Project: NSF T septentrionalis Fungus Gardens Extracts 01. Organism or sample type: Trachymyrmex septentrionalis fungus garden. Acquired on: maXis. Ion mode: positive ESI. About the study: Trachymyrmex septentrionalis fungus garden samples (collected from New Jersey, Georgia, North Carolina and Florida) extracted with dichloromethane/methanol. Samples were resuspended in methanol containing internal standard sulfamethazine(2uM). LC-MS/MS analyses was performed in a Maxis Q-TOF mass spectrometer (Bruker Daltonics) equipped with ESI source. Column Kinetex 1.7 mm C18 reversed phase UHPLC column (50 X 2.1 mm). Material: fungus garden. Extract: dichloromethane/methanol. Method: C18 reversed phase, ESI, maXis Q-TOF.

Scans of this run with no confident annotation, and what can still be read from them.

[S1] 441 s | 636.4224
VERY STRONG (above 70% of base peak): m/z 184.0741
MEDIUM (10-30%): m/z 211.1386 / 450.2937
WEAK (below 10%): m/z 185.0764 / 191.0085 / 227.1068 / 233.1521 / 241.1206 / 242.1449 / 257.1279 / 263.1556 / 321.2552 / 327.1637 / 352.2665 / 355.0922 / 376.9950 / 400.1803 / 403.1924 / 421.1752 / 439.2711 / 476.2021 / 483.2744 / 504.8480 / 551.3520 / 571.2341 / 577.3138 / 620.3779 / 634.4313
Best ion formula, uncertain: C32H63NO9P+. (p = 0.84).
Peaks: 184.0741 = C5H15NO4P+ | 227.1068 = C15H15O2+ | 241.1206 = C9H22O5P+ | 321.2552 = C17H38O3P+

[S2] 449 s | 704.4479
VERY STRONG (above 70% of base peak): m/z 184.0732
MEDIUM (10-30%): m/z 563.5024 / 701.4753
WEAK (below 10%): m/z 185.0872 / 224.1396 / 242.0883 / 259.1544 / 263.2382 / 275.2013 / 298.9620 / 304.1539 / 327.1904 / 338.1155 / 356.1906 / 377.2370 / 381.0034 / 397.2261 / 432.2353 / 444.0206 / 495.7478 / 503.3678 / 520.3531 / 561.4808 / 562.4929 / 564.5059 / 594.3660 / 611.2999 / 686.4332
Best ion formula, uncertain: C36H67NO10P+. (p = 0.65).
Peaks: 184.0732 = C5H15NO4P+ | 259.1544 = C13H23O5+ | 275.2013 = C18H27O2+ | 304.1539 = C17H22NO4+ | 338.1155 = C16H21NO5P+ | 432.2353 = C17H39NO9P+

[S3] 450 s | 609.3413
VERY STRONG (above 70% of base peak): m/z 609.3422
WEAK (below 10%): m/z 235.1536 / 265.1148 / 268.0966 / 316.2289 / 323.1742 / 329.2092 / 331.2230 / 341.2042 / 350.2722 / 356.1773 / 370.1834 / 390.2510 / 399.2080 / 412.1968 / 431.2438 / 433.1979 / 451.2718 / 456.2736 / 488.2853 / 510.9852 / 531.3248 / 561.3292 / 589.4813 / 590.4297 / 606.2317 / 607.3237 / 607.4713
Best ion formula, uncertain: C34H50NaO8+. Another ion of the same compound would help confirm this.

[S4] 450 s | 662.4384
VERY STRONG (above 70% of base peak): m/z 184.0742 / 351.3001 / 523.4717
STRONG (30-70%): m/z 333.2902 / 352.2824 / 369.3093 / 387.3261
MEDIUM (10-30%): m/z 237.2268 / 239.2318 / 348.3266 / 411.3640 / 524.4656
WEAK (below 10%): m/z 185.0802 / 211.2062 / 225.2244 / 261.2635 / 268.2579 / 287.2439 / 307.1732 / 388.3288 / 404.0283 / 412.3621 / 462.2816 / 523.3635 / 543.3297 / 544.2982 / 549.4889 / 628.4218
Best ion formula, uncertain: C34H65NO9P+.

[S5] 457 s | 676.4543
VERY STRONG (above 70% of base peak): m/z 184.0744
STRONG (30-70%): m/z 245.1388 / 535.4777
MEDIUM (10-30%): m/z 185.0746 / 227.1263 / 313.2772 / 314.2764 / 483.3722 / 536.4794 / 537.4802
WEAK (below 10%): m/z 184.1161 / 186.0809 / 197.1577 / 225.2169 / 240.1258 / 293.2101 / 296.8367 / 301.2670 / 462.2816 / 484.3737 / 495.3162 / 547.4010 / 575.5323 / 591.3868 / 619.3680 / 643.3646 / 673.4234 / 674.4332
Best ion formula, uncertain: C35H67NO9P+. A better scan would help confirm this.

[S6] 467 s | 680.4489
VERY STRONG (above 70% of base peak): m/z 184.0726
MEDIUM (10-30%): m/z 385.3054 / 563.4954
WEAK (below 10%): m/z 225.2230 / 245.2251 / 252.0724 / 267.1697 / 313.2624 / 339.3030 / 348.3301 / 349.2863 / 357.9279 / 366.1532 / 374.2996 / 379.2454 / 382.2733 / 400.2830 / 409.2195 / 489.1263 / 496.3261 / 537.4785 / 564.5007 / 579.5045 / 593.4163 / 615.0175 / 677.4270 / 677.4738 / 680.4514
Probably PS 28:0, C34H66NO10P, as [M+H]+. (p = 0.75).
Peaks: 184.0726 = C5H15NO4P+ | 245.2251 = C18H29+ | 339.3030 = C25H39+ | 349.2863 = C19H42O3P+ | 400.2830 = C18H43NO6P+ | 593.4163 = C31H62O8P+ (C3H5NO2 lost) | 680.4514 = C34H67NO10P+ precursor

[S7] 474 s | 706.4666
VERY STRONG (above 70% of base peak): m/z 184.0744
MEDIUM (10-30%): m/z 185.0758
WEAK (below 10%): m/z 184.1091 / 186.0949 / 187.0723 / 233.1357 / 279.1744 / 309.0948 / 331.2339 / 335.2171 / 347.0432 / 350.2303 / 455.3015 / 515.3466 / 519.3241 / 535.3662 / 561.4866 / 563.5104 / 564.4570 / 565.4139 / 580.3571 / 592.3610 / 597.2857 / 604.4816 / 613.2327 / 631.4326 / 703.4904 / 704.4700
Best ion formula, uncertain: C36H69NO10P+. A better scan would help confirm this.

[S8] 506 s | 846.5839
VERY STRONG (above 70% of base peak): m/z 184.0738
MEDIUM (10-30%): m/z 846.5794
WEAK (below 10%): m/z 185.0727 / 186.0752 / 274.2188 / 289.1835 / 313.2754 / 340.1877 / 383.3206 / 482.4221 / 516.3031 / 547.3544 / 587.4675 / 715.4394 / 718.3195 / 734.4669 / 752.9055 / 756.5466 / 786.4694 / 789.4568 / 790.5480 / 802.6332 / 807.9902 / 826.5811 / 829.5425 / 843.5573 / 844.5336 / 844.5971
Best ion formula, uncertain: C45H85NO11P+. (p = 0.58).
Peaks: 184.0738 = C5H15NO4P+ | 846.5794 = C45H85NO11P+ precursor

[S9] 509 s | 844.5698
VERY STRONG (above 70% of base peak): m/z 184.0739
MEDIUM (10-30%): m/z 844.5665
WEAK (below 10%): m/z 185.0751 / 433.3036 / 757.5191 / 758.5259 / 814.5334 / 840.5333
Best ion formula, uncertain: C45H83NO11P+. (p = 0.60).
Peaks: 184.0739 = C5H15NO4P+ | 844.5665 = C45H83NO11P+ precursor

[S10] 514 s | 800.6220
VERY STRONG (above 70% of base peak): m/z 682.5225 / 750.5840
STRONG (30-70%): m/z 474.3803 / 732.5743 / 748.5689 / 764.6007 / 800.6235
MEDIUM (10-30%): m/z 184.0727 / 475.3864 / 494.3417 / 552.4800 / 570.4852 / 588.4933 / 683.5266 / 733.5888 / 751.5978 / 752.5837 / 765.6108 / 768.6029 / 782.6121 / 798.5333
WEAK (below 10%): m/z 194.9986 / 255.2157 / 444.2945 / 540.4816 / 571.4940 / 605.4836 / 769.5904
Losses from the precursor: H2O to 782.6121, 2 H2O to 764.6007.

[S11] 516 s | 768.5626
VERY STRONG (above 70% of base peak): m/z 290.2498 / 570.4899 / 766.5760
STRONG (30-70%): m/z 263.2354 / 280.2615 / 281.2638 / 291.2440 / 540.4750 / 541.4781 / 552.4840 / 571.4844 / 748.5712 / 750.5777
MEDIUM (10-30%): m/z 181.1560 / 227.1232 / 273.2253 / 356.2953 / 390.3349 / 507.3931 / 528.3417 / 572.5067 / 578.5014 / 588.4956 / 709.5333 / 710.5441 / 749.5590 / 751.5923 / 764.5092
Best ion formula, uncertain: C43H78NO10+.

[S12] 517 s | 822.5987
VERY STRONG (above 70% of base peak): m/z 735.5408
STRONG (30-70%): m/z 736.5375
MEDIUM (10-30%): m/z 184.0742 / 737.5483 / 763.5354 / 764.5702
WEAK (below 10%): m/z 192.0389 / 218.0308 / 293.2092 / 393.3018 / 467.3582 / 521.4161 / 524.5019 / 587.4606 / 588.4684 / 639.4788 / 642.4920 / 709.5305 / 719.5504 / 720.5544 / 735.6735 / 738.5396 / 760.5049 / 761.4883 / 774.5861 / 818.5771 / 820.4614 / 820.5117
Best ion formula, uncertain: C47H85NO8P+.

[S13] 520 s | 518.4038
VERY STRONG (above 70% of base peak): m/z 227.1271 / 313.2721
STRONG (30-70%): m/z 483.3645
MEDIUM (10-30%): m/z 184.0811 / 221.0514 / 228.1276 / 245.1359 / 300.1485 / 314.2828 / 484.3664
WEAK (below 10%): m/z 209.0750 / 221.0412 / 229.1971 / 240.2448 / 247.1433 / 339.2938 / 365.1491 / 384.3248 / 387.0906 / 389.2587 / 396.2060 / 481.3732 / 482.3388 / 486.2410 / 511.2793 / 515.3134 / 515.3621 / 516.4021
Best ion formula, uncertain: C28H56NO7+. (p = 0.86).
Peaks: 184.0811 = C5H14NO6+ | 227.1271 = C12H19O4+ | 313.2721 = C19H37O3+ | 384.3248 = C26H42NO+ (C2H14O6 lost)

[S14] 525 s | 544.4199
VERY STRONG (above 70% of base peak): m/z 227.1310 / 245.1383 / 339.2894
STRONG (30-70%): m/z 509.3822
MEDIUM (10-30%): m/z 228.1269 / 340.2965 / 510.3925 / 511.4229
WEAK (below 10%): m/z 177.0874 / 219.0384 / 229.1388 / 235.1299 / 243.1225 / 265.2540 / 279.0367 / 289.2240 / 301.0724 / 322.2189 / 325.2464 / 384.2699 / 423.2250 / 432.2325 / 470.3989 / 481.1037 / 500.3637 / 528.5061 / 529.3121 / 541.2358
Best ion formula, uncertain: C30H58NO7+. Another ion of the same compound would help confirm this. (p = 0.90).
Peaks: 227.1310 = C15H17NO+• | 243.1225 = C12H19O5+ | 245.1383 = C12H21O5+ | 339.2894 = C21H39O3+ | 509.3822 = C30H53O6+ (H2O + NH3 lost) | 510.3925 = C30H54O6+•

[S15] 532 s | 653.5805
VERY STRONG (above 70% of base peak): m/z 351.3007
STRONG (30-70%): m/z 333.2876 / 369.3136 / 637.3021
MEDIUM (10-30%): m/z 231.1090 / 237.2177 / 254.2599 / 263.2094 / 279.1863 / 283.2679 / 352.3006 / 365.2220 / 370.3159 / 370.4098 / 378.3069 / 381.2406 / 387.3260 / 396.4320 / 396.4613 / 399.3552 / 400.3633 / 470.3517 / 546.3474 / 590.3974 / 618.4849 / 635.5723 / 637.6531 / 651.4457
Best ion formula, uncertain: C39H77N2O5+.

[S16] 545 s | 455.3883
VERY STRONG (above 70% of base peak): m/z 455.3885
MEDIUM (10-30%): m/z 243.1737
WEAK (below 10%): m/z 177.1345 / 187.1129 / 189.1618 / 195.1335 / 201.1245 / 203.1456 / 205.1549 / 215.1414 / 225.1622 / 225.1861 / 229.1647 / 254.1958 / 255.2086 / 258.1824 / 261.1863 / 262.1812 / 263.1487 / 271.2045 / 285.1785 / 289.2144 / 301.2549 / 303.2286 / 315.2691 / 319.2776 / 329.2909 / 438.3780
Ion formula C31H51O2+; adduct and structure open.

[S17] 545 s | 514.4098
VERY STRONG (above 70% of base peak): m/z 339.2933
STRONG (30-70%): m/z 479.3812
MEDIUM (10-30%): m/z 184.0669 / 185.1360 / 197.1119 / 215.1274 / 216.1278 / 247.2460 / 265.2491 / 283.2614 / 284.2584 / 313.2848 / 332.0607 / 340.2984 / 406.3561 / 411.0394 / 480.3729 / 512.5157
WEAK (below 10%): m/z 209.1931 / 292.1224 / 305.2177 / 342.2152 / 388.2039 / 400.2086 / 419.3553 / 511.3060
Best ion formula, uncertain: C29H56NO6+. Some main peaks are unassigned, so the spectrum may be mixed.

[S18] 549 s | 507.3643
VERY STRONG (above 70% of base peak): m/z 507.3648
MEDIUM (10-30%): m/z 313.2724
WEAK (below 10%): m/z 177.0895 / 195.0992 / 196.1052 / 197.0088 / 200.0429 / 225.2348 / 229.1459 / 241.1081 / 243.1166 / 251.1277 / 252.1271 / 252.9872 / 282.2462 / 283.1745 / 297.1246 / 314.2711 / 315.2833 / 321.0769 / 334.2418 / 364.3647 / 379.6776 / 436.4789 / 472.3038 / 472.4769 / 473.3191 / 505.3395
Best ion formula, uncertain: C28H52NaO6+.

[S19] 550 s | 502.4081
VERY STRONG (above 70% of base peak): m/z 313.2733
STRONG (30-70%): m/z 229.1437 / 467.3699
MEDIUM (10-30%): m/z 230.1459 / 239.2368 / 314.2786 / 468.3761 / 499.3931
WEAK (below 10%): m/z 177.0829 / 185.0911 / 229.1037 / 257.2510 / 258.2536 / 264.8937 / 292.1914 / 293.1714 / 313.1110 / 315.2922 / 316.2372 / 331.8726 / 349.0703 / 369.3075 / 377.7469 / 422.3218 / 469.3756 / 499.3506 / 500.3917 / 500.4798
Best ion formula, uncertain: C28H56NO6+.
Peaks: 229.1437 = C12H21O4+ | 239.2368 = C16H31O+ | 313.2733 = C19H37O3+ (C9H19NO3 lost)
